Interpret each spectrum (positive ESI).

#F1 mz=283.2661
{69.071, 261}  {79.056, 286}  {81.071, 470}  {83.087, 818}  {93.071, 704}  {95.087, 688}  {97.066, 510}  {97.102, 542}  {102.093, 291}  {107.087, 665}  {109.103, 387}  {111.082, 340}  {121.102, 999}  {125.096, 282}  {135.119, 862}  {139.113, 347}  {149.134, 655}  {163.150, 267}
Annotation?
Ion C18H35O2+, likely [M+H]+ of C18H34O2; structure open. (p = 0.85). Elutes at 512 s.
Peaks:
- 69.071: C5H9+
- 79.056: C6H7+
- 81.071: C6H9+
- 83.087: C6H11+
- 93.071: C7H9+
- 95.087: C7H11+
- 97.066: C6H9O+
- 97.102: C7H13+
- 107.087: C8H11+
- 111.082: C7H11O+
- 121.102: C9H13+
- 125.096: C8H13O+
- 139.113: C9H15O+
- 149.134: C11H17+

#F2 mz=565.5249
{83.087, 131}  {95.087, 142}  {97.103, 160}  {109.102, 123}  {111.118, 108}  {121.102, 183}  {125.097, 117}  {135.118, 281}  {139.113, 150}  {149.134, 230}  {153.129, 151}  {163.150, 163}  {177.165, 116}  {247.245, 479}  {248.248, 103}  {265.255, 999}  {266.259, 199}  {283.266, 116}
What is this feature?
The ion is C36H69O4+. A better scan would help confirm this. Some main peaks are unassigned, so the spectrum may be mixed. Elutes at 512 s.

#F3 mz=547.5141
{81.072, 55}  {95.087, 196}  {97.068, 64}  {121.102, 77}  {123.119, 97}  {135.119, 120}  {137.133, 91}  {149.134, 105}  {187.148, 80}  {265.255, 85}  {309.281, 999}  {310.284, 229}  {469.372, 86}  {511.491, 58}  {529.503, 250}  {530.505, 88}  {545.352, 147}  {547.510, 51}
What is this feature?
Losses from the precursor: H2O to 529.503. Candidate ion formulas, none certain: C36H67O3+ 0.55; C35H67N2O2+ 0.43. Top candidate: [M+H]+ of C36H66O3. Assuming C36H67O3+: fragments: 511.491 C36H63O+, 309.281 C20H37O2+, 187.148 C14H19+, 137.133 C10H17+, 121.102 C9H13+, 95.087 C7H11+. Elutes at 513 s.

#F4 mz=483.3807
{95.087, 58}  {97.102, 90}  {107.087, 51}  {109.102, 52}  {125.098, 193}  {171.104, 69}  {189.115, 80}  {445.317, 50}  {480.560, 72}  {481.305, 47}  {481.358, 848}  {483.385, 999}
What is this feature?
Tentative composition C30H52NaO3+. A better scan would help confirm this. Elutes at 517 s.

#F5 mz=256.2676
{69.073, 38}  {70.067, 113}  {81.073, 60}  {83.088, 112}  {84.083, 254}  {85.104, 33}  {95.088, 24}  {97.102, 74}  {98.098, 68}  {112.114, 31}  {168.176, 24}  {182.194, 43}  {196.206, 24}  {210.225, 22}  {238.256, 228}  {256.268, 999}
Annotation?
Losses from the precursor: H2O to 238.256. Fragments with one fitting formula: 98.098 C6H12N+. Elutes at 520 s.

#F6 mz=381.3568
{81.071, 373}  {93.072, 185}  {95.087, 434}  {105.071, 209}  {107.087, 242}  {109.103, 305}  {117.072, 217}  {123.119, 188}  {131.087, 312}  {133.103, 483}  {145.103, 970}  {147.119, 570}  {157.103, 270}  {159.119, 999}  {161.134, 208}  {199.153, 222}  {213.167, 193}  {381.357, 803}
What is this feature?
Fragments with one fitting formula: 81.071 C6H9+. Elutes at 539 s.

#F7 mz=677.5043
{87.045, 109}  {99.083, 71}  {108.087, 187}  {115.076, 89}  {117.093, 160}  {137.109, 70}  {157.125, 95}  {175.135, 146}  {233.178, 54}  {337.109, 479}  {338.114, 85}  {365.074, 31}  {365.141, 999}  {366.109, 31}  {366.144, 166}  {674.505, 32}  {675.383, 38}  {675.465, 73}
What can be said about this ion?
Tentative composition C37H70N2NaO7+. A better scan would help confirm this. Elutes at 541 s.

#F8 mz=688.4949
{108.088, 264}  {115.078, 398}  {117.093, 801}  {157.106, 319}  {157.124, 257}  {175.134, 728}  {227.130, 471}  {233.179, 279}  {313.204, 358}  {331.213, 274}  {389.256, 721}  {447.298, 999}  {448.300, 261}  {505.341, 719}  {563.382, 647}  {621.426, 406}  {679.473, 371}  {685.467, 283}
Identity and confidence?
Tentative composition C37H70NO10+. Another ion of the same compound would help confirm this. (p = 0.68). Elutes at 542 s.
Peaks:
- 175.134: C9H19O3+
- 389.256: C20H37O7+
- 447.298: C23H43O8+
- 505.341: C26H49O9+
- 563.382: C29H55O10+

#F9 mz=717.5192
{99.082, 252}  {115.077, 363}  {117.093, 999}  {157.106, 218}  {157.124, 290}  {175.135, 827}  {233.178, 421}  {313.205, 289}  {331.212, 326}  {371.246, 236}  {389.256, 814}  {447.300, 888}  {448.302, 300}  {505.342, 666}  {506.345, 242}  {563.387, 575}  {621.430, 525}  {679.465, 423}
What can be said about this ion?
Fragments with one fitting formula: 117.093 C6H13O2+, 99.082 C6H11O+. Elutes at 553 s.

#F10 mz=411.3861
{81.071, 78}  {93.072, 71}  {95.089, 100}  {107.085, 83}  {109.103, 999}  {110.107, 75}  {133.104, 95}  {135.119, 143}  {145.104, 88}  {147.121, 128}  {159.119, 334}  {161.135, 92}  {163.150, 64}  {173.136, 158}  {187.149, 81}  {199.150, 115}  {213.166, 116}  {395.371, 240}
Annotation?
The ion is C26H51O3+. A better scan would help confirm this. Some main peaks are unassigned, so the spectrum may be mixed. Elutes at 557 s.

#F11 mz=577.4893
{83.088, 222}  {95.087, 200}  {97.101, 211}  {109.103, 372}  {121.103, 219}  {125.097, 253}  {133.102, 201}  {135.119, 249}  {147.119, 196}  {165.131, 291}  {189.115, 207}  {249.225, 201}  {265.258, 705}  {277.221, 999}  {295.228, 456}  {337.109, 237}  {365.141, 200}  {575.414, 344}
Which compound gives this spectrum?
Fragments with one fitting formula: 97.101 C7H13+, 95.087 C7H11+. Elutes at 560 s.

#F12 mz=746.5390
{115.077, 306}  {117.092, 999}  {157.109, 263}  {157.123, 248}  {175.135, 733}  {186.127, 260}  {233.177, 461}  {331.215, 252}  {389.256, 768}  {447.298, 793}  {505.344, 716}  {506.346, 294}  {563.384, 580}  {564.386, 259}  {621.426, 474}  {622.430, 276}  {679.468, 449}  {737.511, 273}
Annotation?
Fragments with one fitting formula: 117.092 C6H13O2+, 115.077 C6H11O2+. Elutes at 566 s.

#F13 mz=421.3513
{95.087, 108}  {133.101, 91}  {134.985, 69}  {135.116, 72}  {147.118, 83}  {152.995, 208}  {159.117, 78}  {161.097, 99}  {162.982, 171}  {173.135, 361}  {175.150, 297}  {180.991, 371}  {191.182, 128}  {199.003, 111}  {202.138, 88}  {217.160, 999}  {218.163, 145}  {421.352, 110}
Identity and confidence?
Tentative composition C30H45O+. A better scan would help confirm this. Some main peaks are unassigned, so the spectrum may be mixed. Elutes at 574 s.

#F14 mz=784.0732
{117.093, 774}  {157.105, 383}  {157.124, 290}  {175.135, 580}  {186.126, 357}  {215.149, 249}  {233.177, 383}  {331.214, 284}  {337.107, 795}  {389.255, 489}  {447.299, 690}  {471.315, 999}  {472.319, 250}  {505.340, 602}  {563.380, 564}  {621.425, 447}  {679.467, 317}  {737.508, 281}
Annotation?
Unknown. Elutes at 577 s.

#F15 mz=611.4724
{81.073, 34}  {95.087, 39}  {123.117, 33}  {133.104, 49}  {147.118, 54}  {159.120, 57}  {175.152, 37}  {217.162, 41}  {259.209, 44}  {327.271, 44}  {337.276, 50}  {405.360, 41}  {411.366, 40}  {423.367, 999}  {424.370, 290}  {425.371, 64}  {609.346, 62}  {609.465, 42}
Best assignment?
Tentative composition C39H63O5+. A better scan would help confirm this. Some main peaks are unassigned, so the spectrum may be mixed. Elutes at 582 s.

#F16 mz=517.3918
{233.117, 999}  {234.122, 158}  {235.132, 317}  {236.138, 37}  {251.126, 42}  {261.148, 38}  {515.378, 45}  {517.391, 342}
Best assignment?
Ion C30H54NaO5+, likely [M+Na]+ of C30H54O5; structure open. A better scan would help confirm this. (p = 0.79). Elutes at 583 s.
Peaks:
- 233.117: C14H17O3+
- 517.391: precursor

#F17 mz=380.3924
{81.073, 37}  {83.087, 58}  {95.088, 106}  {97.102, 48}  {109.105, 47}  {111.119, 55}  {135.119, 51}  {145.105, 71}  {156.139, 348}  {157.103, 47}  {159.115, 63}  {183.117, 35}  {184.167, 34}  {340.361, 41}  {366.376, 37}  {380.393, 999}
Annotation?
Fragments with one fitting formula: 156.139 C9H18NO+, 97.102 C7H13+. Elutes at 590 s.

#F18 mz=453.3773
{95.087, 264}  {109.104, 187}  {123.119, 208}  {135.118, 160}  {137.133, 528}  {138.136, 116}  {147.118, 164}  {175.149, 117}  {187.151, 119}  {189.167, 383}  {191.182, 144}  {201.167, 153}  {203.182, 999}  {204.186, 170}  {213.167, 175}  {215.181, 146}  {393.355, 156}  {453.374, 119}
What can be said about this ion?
Losses from the precursor: C2H4O2 to 393.355. Fragments with one fitting formula: 137.133 C10H17+, 135.118 C10H15+, 95.087 C7H11+. Elutes at 593 s.

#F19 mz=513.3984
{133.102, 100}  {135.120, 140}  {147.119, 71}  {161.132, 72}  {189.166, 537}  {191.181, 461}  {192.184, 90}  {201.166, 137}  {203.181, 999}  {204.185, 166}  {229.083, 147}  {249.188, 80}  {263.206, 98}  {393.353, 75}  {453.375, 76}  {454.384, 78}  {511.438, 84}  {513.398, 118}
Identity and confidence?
Tentative composition C33H53O4+. Some main peaks are unassigned, so the spectrum may be mixed. Elutes at 594 s.

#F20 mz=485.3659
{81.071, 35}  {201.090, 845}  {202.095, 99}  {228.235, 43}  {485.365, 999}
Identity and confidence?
Tentative composition C31H49O4+. (p = 0.51). Elutes at 596 s.
Peaks:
- 81.071: C6H9+
- 201.090: C13H13O2+
- 485.365: precursor

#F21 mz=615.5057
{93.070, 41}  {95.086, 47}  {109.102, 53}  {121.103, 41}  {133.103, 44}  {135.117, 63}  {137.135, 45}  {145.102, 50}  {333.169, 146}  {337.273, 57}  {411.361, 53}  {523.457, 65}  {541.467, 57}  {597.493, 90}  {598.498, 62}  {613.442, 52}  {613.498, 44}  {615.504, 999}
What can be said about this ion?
Losses from the precursor: H2O to 597.493. Fragments with one fitting formula: 135.117 C10H15+, 109.102 C8H13+, 95.086 C7H11+. Elutes at 596 s.

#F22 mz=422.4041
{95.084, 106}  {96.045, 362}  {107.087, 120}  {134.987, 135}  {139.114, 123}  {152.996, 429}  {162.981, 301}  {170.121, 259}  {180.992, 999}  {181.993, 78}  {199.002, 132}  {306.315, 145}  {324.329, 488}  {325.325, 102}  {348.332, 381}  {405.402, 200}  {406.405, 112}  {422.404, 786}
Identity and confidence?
Fragments with one fitting formula: 107.087 C8H11+. Elutes at 598 s.

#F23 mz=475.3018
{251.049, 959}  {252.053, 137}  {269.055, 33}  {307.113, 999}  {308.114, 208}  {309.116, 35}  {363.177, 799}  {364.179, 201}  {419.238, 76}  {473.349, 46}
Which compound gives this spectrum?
Ion C28H44O4P+, likely [M+H]+ of C28H43O4P; structure open. Some main peaks are unassigned, so the spectrum may be mixed. Elutes at 599 s.

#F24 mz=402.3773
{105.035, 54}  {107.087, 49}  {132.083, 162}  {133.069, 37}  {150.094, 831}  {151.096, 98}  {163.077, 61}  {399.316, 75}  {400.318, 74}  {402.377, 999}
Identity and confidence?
Tentative composition C27H48NO+. A better scan would help confirm this. Elutes at 600 s.

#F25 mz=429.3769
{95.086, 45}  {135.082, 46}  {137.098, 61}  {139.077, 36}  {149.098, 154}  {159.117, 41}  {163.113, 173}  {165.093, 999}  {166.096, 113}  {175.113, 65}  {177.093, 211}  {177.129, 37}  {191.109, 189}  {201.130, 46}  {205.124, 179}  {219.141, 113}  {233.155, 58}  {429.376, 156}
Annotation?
The ion is C29H49O2+. A better scan would help confirm this. Some main peaks are unassigned, so the spectrum may be mixed. Elutes at 604 s.

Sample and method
Species: Homo sapiens
Mass spectrometer: maXis
Preparation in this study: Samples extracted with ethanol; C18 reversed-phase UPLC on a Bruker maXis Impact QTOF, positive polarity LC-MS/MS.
Method: C18 RP-UPLC maXis Impact positive mode
Material: feces
Clinical group: healthy late preterm infant
Tags: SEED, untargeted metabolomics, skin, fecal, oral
